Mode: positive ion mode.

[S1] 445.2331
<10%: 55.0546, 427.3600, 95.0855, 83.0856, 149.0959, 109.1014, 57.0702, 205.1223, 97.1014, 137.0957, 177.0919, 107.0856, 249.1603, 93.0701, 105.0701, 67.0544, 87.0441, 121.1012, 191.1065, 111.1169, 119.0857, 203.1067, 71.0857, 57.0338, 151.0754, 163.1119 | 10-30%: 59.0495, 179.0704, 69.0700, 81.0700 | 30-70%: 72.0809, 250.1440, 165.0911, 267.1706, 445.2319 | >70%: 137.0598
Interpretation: Tentatively JBIR-94, COc1cc(CCC(=O)NCCCCNC(=O)CCc2ccc(O)c(OC)c2)ccc1O (C24H32N2O6, [M+H]+). Likely class: Phenols. (p = 0.62). It comes off at 203 s.
Peak assignments: 55.0546: C4H7+; 57.0702: C4H9+; 59.0495: C3H7O+; 69.0700: C5H9+; 72.0809: C4H10N+; 81.0700: C6H9+; 83.0856: C6H11+; 95.0855: C7H11+; 97.1014: C7H13+; 107.0856: C8H11+; 109.1014: C8H13+; 137.0598: C8H9O2+; 137.0957: C9H13O+; 149.0959: C10H13O+; 165.0911: C10H13O2+; 177.0919: C11H13O2+; 179.0704: C10H11O3+; 205.1223: C13H17O2+; 250.1440: C14H20NO3+; 267.1706: C14H23N2O3+; 445.2319: C24H33N2O6+ (precursor)
Structure candidates for C24H32N2O6 [M+H]+, most likely first: JBIR-94, COc1cc(CCC(=O)NCCCCNC(=O)CCc2ccc(O)c(OC)c2)ccc1O (0.62); something else (0.38)

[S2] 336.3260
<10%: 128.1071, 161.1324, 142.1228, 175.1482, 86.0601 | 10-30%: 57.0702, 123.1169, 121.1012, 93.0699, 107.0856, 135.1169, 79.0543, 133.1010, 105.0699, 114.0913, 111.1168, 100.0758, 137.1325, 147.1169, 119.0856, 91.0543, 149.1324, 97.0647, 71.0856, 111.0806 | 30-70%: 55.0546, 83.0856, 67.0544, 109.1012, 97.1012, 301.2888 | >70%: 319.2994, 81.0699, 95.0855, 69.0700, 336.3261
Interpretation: A weak lead: FA 22:2 amide, C22H41NO, [M+H]+. (p = 0.61). It comes off at 205 s.
Peak assignments: 55.0546: C4H7+; 57.0702: C4H9+; 67.0544: C5H7+; 69.0700: C5H9+; 71.0856: C5H11+; 79.0543: C6H7+; 81.0699: C6H9+; 83.0856: C6H11+; 86.0601: C4H8NO+; 91.0543: C7H7+; 93.0699: C7H9+; 95.0855: C7H11+; 97.0647: C6H9O+; 97.1012: C7H13+; 100.0758: C5H10NO+; 105.0699: C8H9+; 107.0856: C8H11+; 109.1012: C8H13+; 111.0806: C7H11O+; 111.1168: C8H15+; 114.0913: C6H12NO+; 119.0856: C9H11+; 121.1012: C9H13+; 123.1169: C9H15+; 128.1071: C7H14NO+; 133.1010: C10H13+; 135.1169: C10H15+; 137.1325: C10H17+; 142.1228: C8H16NO+; 147.1169: C11H15+; 149.1324: C11H17+; 161.1324: C12H17+; 175.1482: C13H19+; 301.2888: C22H37+ (H2O + NH3 lost); 319.2994: C22H39O+ (NH3 lost); 336.3261: C22H42NO+ (precursor)

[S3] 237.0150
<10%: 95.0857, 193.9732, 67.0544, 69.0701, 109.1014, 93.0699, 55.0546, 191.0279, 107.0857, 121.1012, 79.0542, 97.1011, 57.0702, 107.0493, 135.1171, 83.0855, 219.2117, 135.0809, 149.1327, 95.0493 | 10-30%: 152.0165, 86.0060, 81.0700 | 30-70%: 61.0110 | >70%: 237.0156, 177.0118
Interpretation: Tentatively 2-(4,5-dihydro-1,3-thiazol-2-yl)-1,3-benzothiazol-6-ol, Oc1ccc2nc(C3=NCCS3)sc2c1 (C10H8N2OS2, [M+H]+). Likely class: Benzothiazoles. (p = 0.52). It comes off at 206 s.
Peak assignments: 61.0110: C2H5S+; 79.0542: C6H7+; 86.0060: C3H4NS+; 107.0493: C7H7O+; 152.0165: C7H6NOS+ (C3H3NS lost); 177.0118: C8H5N2OS+ (C2H4S lost); 191.0279: C9H7N2OS+ (CH2S lost); 237.0156: C10H9N2OS2+ (precursor)
Structure candidates for C10H8N2OS2 [M+H]+, most likely first: 2-(4,5-dihydro-1,3-thiazol-2-yl)-1,3-benzothiazol-6-ol, Oc1ccc2nc(C3=NCCS3)sc2c1 (0.52); 2-(4,5-dihydro-1,3-thiazol-2-yl)-1,2-benzothiazol-3-one, O=c1c2ccccc2sn1C1=NCCS1 (0.04); 2-(4,5-dihydro-1,3-thiazol-2-yl)-1,3-benzothiazol-4-ol, Oc1cccc2sc(C3=NCCS3)nc12 (0.04); something else (0.40)

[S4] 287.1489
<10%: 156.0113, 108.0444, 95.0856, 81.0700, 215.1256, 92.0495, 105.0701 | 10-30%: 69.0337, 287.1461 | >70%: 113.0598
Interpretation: Likely formula C14H22O6 ([M+H]+, ion C14H23O6+). (p = 0.88). It comes off at 206 s.
Peak assignments: 69.0337: C4H5O+; 113.0598: C6H9O2+; 287.1461: C14H23O6+ (precursor)
Structure candidates for C14H22O6 [M+H]+, most likely first: C=C(C)C(=O)OCCOCCOCCOC(=O)C(=C)C (0.44); C=C(C)C(=O)OC(C)OCCOC(C)OC(=O)C(=C)C (0.07); something else (0.49)

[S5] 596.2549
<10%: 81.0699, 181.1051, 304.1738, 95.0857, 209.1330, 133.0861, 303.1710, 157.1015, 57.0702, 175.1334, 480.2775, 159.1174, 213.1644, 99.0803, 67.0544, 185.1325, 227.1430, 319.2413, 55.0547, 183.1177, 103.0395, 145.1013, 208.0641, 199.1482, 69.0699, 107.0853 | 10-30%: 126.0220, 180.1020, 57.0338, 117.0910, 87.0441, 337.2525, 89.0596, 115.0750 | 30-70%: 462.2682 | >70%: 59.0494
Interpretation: Tentatively 3-Sulfocholyltaurine, CC(CCC(=O)NCCS(=O)(=O)O)C1CCC2C3C(O)CC4CC(OS(=O)(=O)O)CCC4(C)C3CC(O)C12C or a related isomer (C26H45NO10S2, [M+H]+). Likely class: Steroids and steroid derivatives. (p = 0.52). It comes off at 208 s.
Peak assignments: 57.0338: C3H5O+; 57.0702: C4H9+; 59.0494: C3H7O+; 81.0699: C6H9+; 87.0441: C4H7O2+; 89.0596: C4H9O2+; 95.0857: C7H11+; 99.0803: C6H11O+; 115.0750: C6H11O2+; 117.0910: C6H13O2+; 126.0220: C2H8NO3S+; 133.0861: C6H13O3+; 157.1015: C12H13+; 159.1174: C12H15+; 175.1334: C9H19O3+; 180.1020: C10H14NO2+; 209.1330: C16H17+; 213.1644: C16H21+; 304.1738: C18H26NOS+; 337.2525: C24H33O+; 462.2682: C22H40NO9+
Structure candidates for C26H45NO10S2 [M+H]+, most likely first: 3-Sulfocholyltaurine, CC(CCC(=O)NCCS(=O)(=O)O)C1CCC2C3C(O)CC4CC(OS(=O)(=O)O)CCC4(C)C3CC(O)C12C (0.30); CC(CCC(=O)NCCS(=O)(=O)O)C1CCC2C3C(OS(=O)(=O)O)CC4CC(O)CCC4(C)C3CC(O)C12C (0.10); CC(CCC(=O)NCCS(=O)(=O)O)C1CCC2C3C(O)CC4CC(O)CCC4(C)C3CC(OS(=O)(=O)O)C12C (in silico) (0.03); something else (0.57)

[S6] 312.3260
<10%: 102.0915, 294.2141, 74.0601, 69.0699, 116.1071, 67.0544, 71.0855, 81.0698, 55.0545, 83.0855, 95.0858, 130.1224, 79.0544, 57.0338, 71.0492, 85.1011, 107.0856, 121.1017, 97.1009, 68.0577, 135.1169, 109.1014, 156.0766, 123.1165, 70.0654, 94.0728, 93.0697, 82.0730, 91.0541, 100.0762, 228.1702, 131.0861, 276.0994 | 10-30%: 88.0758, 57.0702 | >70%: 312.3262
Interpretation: Tentatively Icosanamide, CCCCCCCCCCCCCCCCCCCC(N)=O or a related isomer (C20H41NO, [M+H]+). Likely class: Fatty Acyls. (p = 0.52). It comes off at 209 s.
Peak assignments: 55.0545: C4H7+; 57.0338: C3H5O+; 57.0702: C4H9+; 67.0544: C5H7+; 69.0699: C5H9+; 70.0654: C4H8N+; 71.0492: C4H7O+; 71.0855: C5H11+; 74.0601: C3H8NO+; 79.0544: C6H7+; 81.0698: C6H9+; 83.0855: C6H11+; 85.1011: C6H13+; 88.0758: C4H10NO+; 93.0697: C7H9+; 95.0858: C7H11+; 97.1009: C7H13+; 100.0762: C5H10NO+; 102.0915: C5H12NO+; 107.0856: C8H11+; 109.1014: C8H13+; 116.1071: C6H14NO+; 121.1017: C9H13+; 123.1165: C9H15+; 130.1224: C7H16NO+; 135.1169: C10H15+; 312.3262: C20H42NO+ (precursor)
Structure candidates for C20H41NO [M+H]+, most likely first: Icosanamide, CCCCCCCCCCCCCCCCCCCC(N)=O (0.35); something else (0.65)

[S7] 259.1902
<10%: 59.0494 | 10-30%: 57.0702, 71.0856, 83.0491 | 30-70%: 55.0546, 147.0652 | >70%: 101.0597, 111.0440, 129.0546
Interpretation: Likely Mono(2-ethylhexyl) adipate, CCCCC(CC)COC(=O)CCCCC(=O)O or a close isomer (C14H26O4, [M+H]+). Likely class: Fatty Acyls. (p = 0.83). It comes off at 213 s.
Peak assignments: 55.0546: C4H7+; 57.0702: C4H9+; 59.0494: C3H7O+; 71.0856: C5H11+; 83.0491: C5H7O+; 101.0597: C5H9O2+; 111.0440: C6H7O2+; 129.0546: C6H9O3+; 147.0652: C6H11O4+
Structure candidates for C14H26O4 [M+H]+, most likely first: Mono(2-ethylhexyl) adipate, CCCCC(CC)COC(=O)CCCCC(=O)O (0.33); Diisobutyl adipate, CC(C)COC(=O)CCCCC(=O)OCC(C)C (0.04); something else (0.63)

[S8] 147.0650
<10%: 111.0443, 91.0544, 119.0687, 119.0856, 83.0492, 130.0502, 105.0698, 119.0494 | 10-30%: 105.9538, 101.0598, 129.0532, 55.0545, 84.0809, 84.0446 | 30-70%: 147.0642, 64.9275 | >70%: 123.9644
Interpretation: Mass differences fit CH2O2 to 101.0598. Low-mass fragments fit 101.0598 C5H9O2+, 84.0809 C5H10N+, 84.0446 C4H6NO+, 83.0492 C5H7O+, 55.0545 C4H7+. Commonly read as 84.0809 (lysine or pipecolate immonium), though other structures fit. No formula scored well. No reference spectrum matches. It comes off at 213 s.

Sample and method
Organism or sample type: Mus musculus
Instrument: Q Exactive
Time: 12 days post infection
Material: colon contents
Treatment: Trypanosoma cruzi infection
Method: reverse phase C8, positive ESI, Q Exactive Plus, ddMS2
Title: Mice GIMap Large-Intestine Positive
Accession: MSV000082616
